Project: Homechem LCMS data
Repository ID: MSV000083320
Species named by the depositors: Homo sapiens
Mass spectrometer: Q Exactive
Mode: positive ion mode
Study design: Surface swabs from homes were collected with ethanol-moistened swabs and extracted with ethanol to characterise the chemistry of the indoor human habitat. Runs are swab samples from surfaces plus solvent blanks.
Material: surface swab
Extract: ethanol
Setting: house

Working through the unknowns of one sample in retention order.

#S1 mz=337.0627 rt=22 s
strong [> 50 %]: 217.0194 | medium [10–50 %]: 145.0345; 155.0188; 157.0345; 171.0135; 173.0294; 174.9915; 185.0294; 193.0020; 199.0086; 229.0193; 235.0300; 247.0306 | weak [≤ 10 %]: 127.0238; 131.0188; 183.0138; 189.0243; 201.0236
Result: Formula candidates: C9H13N4O10+, score 0.56. Top candidate: [M+H]+ of C9H12N4O10. If C9H13N4O10+: fragments: 247.0306 C6H7N4O7+, 235.0300 C5H7N4O7+, 201.0236 C4H9O9+, 199.0086 C4H7O9+, 189.0243 C3H9O9+, 185.0294 C4H9O8+, 173.0294 C3H9O8+, 171.0135 C3H7O8+, 157.0345 C3H9O7+, 155.0188 C3H7O7+, 127.0238 C2H7O6+. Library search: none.

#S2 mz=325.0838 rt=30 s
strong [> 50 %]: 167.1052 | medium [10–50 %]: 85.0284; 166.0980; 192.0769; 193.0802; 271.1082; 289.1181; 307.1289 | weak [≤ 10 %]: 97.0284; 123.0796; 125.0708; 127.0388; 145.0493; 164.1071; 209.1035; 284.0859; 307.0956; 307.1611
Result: Small ions: 164.1071 C10H14NO+, 127.0388 C6H7O3+, 125.0708 C6H9N2O+, 97.0284 C5H5O2+, 85.0284 C4H5O2+. No confident formula. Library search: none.

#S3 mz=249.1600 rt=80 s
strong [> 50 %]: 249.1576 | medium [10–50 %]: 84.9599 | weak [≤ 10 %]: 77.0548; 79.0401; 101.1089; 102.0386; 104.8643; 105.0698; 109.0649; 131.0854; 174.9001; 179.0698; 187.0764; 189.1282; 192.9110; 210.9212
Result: Small ions: 131.0854 C10H11+, 109.0649 C7H9O+, 105.0698 C8H9+. No confident formula. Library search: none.

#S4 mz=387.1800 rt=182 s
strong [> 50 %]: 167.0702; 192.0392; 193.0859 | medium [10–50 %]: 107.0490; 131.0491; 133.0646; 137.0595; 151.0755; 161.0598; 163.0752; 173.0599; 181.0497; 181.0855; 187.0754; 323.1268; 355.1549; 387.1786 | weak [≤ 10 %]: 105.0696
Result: Ion formula probably C22H27O6+. Confidence 0.63.
Fragment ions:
  m/z 105.0696 C8H9+
  m/z 107.0490 C7H7O+
  m/z 131.0491 C9H7O+
  m/z 133.0646 C9H9O+
  m/z 137.0595 C8H9O2+
  m/z 151.0755 C9H11O2+
  m/z 161.0598 C10H9O2+
  m/z 163.0752 C10H11O2+
  m/z 167.0702 C9H11O3+
  m/z 173.0599 C11H9O2+
  m/z 181.0497 C9H9O4+
  m/z 181.0855 C10H13O3+
  m/z 187.0754 C12H11O2+
  m/z 193.0859 C11H13O3+ (loss of C11H14O3)
  m/z 323.1268 C20H19O4+ (loss of C2H8O2)
  m/z 355.1549 C21H23O5+ (loss of CH4O)
  m/z 387.1786 C22H27O6+ precursor

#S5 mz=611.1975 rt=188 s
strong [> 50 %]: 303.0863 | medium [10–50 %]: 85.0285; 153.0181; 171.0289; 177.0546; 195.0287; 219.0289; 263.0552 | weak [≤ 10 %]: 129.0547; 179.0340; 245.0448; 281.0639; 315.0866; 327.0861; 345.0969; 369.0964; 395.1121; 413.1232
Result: [M+H]+ of C28H34O15; a weak lead is Hesperidin, COc1ccc(C2CC(=O)c3c(O)cc(OC4OC(COC5OC(C)C(O)C(O)C5O)C(O)C(O)C4O)cc3O2)cc1O or something close to it. Class: Flavonoids. Confidence 0.50.
Fragment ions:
  m/z 85.0285 C4H5O2+
  m/z 129.0547 C6H9O3+
  m/z 153.0181 C7H5O4+
  m/z 171.0289 C7H7O5+
  m/z 177.0546 C10H9O3+
  m/z 179.0340 C9H7O4+
  m/z 195.0287 C9H7O5+
  m/z 219.0289 C11H7O5+
  m/z 245.0448 C13H9O5+
  m/z 263.0552 C13H11O6+
  m/z 303.0863 C16H15O6+
  m/z 369.0964 C20H17O7+
Structure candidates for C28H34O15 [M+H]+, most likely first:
  0.50 Hesperidin, COc1ccc(C2CC(=O)c3c(O)cc(OC4OC(COC5OC(C)C(O)C(O)C5O)C(O)C(O)C4O)cc3O2)cc1O
  0.15 Neohesperidin, COc1ccc(C2CC(=O)c3c(O)cc(OC4OC(CO)C(O)C(O)C4OC4OC(C)C(O)C(O)C4O)cc3O2)cc1O
  0.35 something else

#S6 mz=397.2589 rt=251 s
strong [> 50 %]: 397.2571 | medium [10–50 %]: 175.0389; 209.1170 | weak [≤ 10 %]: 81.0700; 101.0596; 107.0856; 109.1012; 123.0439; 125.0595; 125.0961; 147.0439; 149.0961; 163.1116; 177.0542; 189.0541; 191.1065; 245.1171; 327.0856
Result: Ion formula probably C22H37O6+. Another ion of the same compound would help confirm this. Confidence 0.83.
Fragment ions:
  m/z 81.0700 C6H9+
  m/z 101.0596 C5H9O2+
  m/z 107.0856 C8H11+
  m/z 109.1012 C8H13+
  m/z 123.0439 C7H7O2+
  m/z 125.0595 C7H9O2+
  m/z 125.0961 C8H13O+
  m/z 147.0439 C9H7O2+
  m/z 149.0961 C10H13O+
  m/z 163.1116 C11H15O+
  m/z 175.0389 C10H7O3+
  m/z 177.0542 C10H9O3+
  m/z 189.0541 C11H9O3+
  m/z 191.1065 C12H15O2+
  m/z 209.1170 C12H17O3+ (loss of C10H20O3)
  m/z 397.2571 C22H37O6+ precursor

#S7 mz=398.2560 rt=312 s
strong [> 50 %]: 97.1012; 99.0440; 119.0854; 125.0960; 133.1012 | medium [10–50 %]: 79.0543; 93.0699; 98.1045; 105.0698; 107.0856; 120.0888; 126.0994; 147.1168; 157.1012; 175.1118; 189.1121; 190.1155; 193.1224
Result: Ion formula probably C18H40NO6S+. Another ion of the same compound would help confirm this. Confidence 0.69.
Fragment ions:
  m/z 79.0543 C6H7+
  m/z 93.0699 C7H9+
  m/z 97.1012 C7H13+
  m/z 99.0440 C5H7O2+
  m/z 105.0698 C8H9+
  m/z 107.0856 C8H11+
  m/z 119.0854 C9H11+
  m/z 125.0960 C8H13O+
  m/z 133.1012 C10H13+
  m/z 147.1168 C11H15+
  m/z 157.1012 C12H13+
  m/z 175.1118 C12H15O+
  m/z 189.1121 C9H17O4+
  m/z 193.1224 C12H17O2+

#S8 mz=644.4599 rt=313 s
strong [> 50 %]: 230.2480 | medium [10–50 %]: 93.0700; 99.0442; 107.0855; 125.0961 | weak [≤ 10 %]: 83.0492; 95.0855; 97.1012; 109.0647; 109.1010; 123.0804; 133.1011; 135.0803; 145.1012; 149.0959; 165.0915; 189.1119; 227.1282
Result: Small ions: 165.0915 C10H13O2+, 149.0959 C10H13O+, 145.1012 C11H13+, 135.0803 C9H11O+, 133.1011 C10H13+, 125.0961 C8H13O+, 123.0804 C8H11O+, 109.1010 C8H13+, 109.0647 C7H9O+, 107.0855 C8H11+, 99.0442 C5H7O2+, 97.1012 C7H13+, 95.0855 C7H11+, 93.0700 C7H9+, 83.0492 C5H7O+. Formula candidates: C31H66NO12+, score 0.14. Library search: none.

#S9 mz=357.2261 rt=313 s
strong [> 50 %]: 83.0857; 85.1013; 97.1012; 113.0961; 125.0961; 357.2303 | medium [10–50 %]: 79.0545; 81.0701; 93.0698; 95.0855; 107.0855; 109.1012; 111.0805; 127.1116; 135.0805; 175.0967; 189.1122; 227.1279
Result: Formula candidates: C19H33O6+, score 0.53. Top candidate: [M+H]+ of C19H32O6. If C19H33O6+: assigned ions: 227.1279 C12H19O4+, 189.1122 C9H17O4+, 175.0967 C8H15O4+, 135.0805 C9H11O+, 127.1116 C8H15O+, 125.0961 C8H13O+, 113.0961 C7H13O+, 111.0805 C7H11O+, 109.1012 C8H13+, 107.0855 C8H11+, 97.1012 C7H13+, 95.0855 C7H11+, 93.0698 C7H9+, 85.1013 C6H13+, 83.0857 C6H11+, 81.0701 C6H9+, 79.0545 C6H7+. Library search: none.

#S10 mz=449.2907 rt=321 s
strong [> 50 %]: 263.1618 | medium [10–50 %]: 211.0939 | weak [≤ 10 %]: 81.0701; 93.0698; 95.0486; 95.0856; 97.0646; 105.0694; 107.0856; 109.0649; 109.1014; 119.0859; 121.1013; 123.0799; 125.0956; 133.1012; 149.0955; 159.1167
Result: Small ions: 133.1012 C10H13+, 107.0856 C8H11+, 95.0856 C7H11+, 93.0698 C7H9+, 81.0701 C6H9+. Formula candidates: C27H37N4O2+, score 0.42. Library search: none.

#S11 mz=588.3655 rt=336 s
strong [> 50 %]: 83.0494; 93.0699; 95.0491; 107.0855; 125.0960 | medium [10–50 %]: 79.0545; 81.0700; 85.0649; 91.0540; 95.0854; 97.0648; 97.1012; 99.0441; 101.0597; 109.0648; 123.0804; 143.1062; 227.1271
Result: Small ions: 143.1062 C8H15O2+, 125.0960 C8H13O+, 123.0804 C8H11O+, 109.0648 C7H9O+, 107.0855 C8H11+, 101.0597 C5H9O2+, 99.0441 C5H7O2+, 97.1012 C7H13+, 97.0648 C6H9O+, 95.0854 C7H11+, 95.0491 C6H7O+, 93.0699 C7H9+, 91.0540 C7H7+, 85.0649 C5H9O+, 83.0494 C5H7O+, 81.0700 C6H9+, 79.0545 C6H7+. Formula candidates: C30H55NO8P+, score 0.48. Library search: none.

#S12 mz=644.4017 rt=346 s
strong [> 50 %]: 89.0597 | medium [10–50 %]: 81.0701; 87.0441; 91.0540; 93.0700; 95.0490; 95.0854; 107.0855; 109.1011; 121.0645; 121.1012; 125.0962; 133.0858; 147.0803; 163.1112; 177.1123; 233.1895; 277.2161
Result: Small ions: 133.0858 C6H13O3+, 125.0962 C8H13O+, 121.1012 C9H13+, 121.0645 C8H9O+, 109.1011 C8H13+, 107.0855 C8H11+, 95.0854 C7H11+, 95.0490 C6H7O+, 93.0700 C7H9+, 91.0540 C7H7+, 89.0597 C4H9O2+, 87.0441 C4H7O2+, 81.0701 C6H9+. Formula candidates: C33H58NO11+, score 0.42. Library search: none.

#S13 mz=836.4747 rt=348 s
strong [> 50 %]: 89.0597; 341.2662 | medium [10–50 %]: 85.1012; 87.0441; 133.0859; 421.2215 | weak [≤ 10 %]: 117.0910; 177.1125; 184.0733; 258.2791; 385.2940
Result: Small ions: 133.0859 C6H13O3+, 117.0910 C6H13O2+, 89.0597 C4H9O2+, 87.0441 C4H7O2+, 85.1012 C6H13+. No confident formula. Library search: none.

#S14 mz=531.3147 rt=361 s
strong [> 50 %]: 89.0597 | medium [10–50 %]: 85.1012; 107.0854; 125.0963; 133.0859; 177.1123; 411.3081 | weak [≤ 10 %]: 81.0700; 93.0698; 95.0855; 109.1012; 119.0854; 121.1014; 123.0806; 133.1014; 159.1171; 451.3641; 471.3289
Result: Small ions: 159.1171 C12H15+, 133.1014 C10H13+, 133.0859 C6H13O3+, 125.0963 C8H13O+, 123.0806 C8H11O+, 121.1014 C9H13+, 119.0854 C9H11+, 109.1012 C8H13+, 107.0854 C8H11+, 95.0855 C7H11+, 93.0698 C7H9+, 89.0597 C4H9O2+, 85.1012 C6H13+, 81.0700 C6H9+. No confident formula. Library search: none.

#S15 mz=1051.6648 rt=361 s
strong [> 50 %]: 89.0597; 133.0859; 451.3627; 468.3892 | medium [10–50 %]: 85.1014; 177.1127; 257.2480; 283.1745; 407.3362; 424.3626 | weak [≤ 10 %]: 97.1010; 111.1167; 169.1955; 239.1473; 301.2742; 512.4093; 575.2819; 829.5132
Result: Small ions: 133.0859 C6H13O3+, 89.0597 C4H9O2+, 85.1014 C6H13+. No confident formula. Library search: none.

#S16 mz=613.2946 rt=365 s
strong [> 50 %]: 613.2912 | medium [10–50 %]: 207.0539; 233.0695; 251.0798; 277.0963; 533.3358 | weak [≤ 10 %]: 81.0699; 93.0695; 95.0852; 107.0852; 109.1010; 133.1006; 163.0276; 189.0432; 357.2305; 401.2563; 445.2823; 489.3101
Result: Small ions: 133.1006 C10H13+, 109.1010 C8H13+, 107.0852 C8H11+, 95.0852 C7H11+, 93.0695 C7H9+, 81.0699 C6H9+. No confident formula. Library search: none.

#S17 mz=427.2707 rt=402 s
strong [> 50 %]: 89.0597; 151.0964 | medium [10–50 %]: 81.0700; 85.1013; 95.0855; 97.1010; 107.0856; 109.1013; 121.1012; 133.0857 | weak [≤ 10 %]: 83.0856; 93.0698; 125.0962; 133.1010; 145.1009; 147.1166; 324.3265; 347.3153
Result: [M+H]+ of C20H42O7S; a weak lead is 2-[2-(2-tetradecoxyethoxy)ethoxy]ethyl hydrogen sulfate, CCCCCCCCCCCCCCOCCOCCOCCOS(=O)(=O)O or something close to it. Class: Organic sulfuric acids and derivatives. Confidence 0.52.
Fragment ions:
  m/z 81.0700 C6H9+
  m/z 83.0856 C6H11+
  m/z 85.1013 C6H13+
  m/z 89.0597 C4H9O2+
  m/z 93.0698 C7H9+
  m/z 95.0855 C7H11+
  m/z 97.1010 C7H13+
  m/z 107.0856 C8H11+
  m/z 109.1013 C8H13+
  m/z 121.1012 C9H13+
  m/z 125.0962 C8H13O+
  m/z 133.0857 C6H13O3+
  m/z 133.1010 C10H13+
  m/z 145.1009 C11H13+
  m/z 147.1166 C11H15+
  m/z 151.0964 C6H15O4+
  m/z 347.3153 C20H43O4+ (loss of SO3)
Structure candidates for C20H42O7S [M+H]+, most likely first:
  0.36 2-[2-(2-tetradecoxyethoxy)ethoxy]ethyl hydrogen sulfate, CCCCCCCCCCCCCCOCCOCCOCCOS(=O)(=O)O
  0.64 something else

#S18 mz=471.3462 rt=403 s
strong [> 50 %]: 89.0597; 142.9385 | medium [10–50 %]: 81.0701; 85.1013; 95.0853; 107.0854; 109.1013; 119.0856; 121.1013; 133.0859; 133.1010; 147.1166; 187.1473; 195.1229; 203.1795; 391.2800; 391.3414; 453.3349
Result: Ion C30H47O4+, likely [M+H]+ of C30H46O4; structure open. Confidence 0.84.
Fragment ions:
  m/z 81.0701 C6H9+
  m/z 85.1013 C6H13+
  m/z 95.0853 C7H11+
  m/z 107.0854 C8H11+
  m/z 109.1013 C8H13+
  m/z 119.0856 C9H11+
  m/z 121.1013 C9H13+
  m/z 133.1010 C10H13+
  m/z 147.1166 C11H15+
  m/z 187.1473 C14H19+
  m/z 203.1795 C15H23+
  m/z 453.3349 C30H45O3+ (loss of H2O)

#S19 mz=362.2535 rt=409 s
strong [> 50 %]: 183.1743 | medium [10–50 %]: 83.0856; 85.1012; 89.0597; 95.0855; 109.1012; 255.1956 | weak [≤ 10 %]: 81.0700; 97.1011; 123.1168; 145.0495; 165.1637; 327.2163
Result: [M+NH4]+ of C18H32O6; a weak lead is 2-(2-dodecanoyloxypropanoyloxy)propanoic acid, CCCCCCCCCCCC(=O)OC(C)C(=O)OC(C)C(=O)O or something close to it. Confidence 0.53.
Fragment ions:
  m/z 81.0700 C6H9+
  m/z 83.0856 C6H11+
  m/z 85.1012 C6H13+
  m/z 89.0597 C4H9O2+
  m/z 95.0855 C7H11+
  m/z 97.1011 C7H13+
  m/z 109.1012 C8H13+
  m/z 123.1168 C9H15+
  m/z 145.0495 C6H9O4+
  m/z 165.1637 C12H21+ (loss of C6H15NO6)
  m/z 183.1743 C12H23O+ (loss of C6H13NO5)
  m/z 255.1956 C15H27O3+ (loss of C3H9NO3)
Structure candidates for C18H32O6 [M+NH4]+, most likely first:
  0.53 2-(2-dodecanoyloxypropanoyloxy)propanoic acid, CCCCCCCCCCCC(=O)OC(C)C(=O)OC(C)C(=O)O
  0.06 2-(2-hydroxypropanoyloxy)propanoyl dodecanoate, CCCCCCCCCCCC(=O)OC(=O)C(C)OC(=O)C(C)O
  0.41 something else

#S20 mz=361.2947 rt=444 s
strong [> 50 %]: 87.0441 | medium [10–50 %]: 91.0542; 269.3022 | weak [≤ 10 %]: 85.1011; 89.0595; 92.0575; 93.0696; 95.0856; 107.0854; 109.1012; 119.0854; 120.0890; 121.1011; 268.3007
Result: Ion C20H41O5+, likely [M+H]+ of C20H40O5; structure open. Confidence 0.71.
Fragment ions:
  m/z 87.0441 C4H7O2+
  m/z 91.0542 C7H7+
  m/z 119.0854 C9H11+
Structure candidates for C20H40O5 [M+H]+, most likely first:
  0.36 2-[2-(2-dodecoxyethoxy)ethoxy]ethyl acetate, CCCCCCCCCCCCOCCOCCOCCOC(C)=O
  0.64 something else

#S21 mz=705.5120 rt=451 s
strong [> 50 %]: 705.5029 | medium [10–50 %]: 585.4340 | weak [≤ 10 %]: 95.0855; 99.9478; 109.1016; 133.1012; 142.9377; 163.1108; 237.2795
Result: Ion C36H74NaO11+, likely [M+Na]+ of C36H74O11; structure open. Another ion of the same compound would help confirm this. Confidence 0.75.
Fragment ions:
  m/z 95.0855 C7H11+
  m/z 109.1016 C8H13+
  m/z 133.1012 C10H13+
  m/z 163.1108 C11H15O+

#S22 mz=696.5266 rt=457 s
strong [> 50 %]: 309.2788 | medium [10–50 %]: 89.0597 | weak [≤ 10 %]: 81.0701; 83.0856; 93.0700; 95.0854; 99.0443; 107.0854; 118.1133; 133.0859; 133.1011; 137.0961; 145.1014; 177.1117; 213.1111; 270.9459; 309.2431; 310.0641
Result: [M+NH4]+ of C36H70O11; a weak lead is CCCCCCCCC=CCCCCCCCC(=O)OCCOCCOCCOCCOCCOCCOCCOCCOCCO or something close to it. Class: Fatty Acyls. Confidence 0.62.
Fragment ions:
  m/z 81.0701 C6H9+
  m/z 83.0856 C6H11+
  m/z 89.0597 C4H9O2+
  m/z 93.0700 C7H9+
  m/z 95.0854 C7H11+
  m/z 107.0854 C8H11+
  m/z 133.0859 C6H13O3+
  m/z 309.2431 C19H33O3+
  m/z 309.2788 C20H37O2+
Structure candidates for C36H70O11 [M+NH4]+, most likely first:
  0.62 CCCCCCCCC=CCCCCCCCC(=O)OCCOCCOCCOCCOCCOCCOCCOCCOCCO
  0.38 something else

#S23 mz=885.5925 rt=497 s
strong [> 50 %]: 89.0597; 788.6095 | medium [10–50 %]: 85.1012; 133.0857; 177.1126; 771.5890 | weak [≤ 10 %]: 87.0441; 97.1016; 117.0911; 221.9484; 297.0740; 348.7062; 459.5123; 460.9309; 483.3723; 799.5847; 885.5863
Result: Small ions: 133.0857 C6H13O3+, 117.0911 C6H13O2+, 97.1016 C7H13+, 89.0597 C4H9O2+, 87.0441 C4H7O2+, 85.1012 C6H13+. No confident formula. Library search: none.

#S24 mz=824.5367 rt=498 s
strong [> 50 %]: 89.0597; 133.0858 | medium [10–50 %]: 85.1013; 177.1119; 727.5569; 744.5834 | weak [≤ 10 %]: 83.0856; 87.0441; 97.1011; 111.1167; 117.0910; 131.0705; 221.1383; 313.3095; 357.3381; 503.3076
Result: Ion C38H82NO15S+, likely [M+NH4]+ of C38H78O15S; structure open. Confidence 0.75.
Fragment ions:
  m/z 83.0856 C6H11+
  m/z 85.1013 C6H13+
  m/z 87.0441 C4H7O2+
  m/z 89.0597 C4H9O2+
  m/z 97.1011 C7H13+
  m/z 111.1167 C8H15+
  m/z 117.0910 C6H13O2+
  m/z 133.0858 C6H13O3+
  m/z 177.1119 C8H17O4+
  m/z 313.3095 C20H41O2+
  m/z 727.5569 C38H79O12+ (loss of H3NO3S)
Structure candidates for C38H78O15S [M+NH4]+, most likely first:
  0.16 CCCCCCCCCCCCCCCCOCCOCCOCCOCCOCCOCCOCCOCCOCCOCCOCCOS(=O)(=O)O (in silico)
  0.84 something else

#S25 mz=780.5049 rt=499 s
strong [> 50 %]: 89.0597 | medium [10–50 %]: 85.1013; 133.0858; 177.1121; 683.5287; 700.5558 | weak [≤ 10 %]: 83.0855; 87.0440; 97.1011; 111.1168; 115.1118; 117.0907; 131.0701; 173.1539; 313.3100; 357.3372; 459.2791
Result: Small ions: 133.0858 C6H13O3+, 117.0907 C6H13O2+, 97.1011 C7H13+, 89.0597 C4H9O2+, 87.0440 C4H7O2+, 85.1013 C6H13+. No confident formula. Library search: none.

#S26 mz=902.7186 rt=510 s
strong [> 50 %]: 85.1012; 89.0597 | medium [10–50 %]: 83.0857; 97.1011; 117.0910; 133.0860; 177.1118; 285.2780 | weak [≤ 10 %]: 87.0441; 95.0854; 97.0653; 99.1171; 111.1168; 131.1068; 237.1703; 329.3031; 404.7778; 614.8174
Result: Small ions: 133.0860 C6H13O3+, 117.0910 C6H13O2+, 111.1168 C8H15+, 99.1171 C7H15+, 97.1011 C7H13+, 95.0854 C7H11+, 89.0597 C4H9O2+, 87.0441 C4H7O2+, 85.1012 C6H13+, 83.0857 C6H11+. No confident formula. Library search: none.

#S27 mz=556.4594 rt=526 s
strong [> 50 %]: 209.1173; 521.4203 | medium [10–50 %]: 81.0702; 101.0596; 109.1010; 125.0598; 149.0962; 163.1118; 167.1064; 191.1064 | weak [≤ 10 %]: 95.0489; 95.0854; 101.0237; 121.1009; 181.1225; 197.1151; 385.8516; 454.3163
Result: Ion C32H62NO6+, likely [M+NH4]+ of C32H58O6; structure open. Confidence 0.78.
Fragment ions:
  m/z 81.0702 C6H9+
  m/z 95.0489 C6H7O+
  m/z 95.0854 C7H11+
  m/z 101.0237 C4H5O3+
  m/z 101.0596 C5H9O2+
  m/z 109.1010 C8H13+
  m/z 121.1009 C9H13+
  m/z 125.0598 C7H9O2+
  m/z 149.0962 C10H13O+
  m/z 163.1118 C11H15O+
  m/z 167.1064 C10H15O2+
  m/z 181.1225 C11H17O2+
  m/z 191.1064 C12H15O2+
  m/z 209.1173 C12H17O3+
  m/z 521.4203 C32H57O5+ (loss of H2O + NH3)
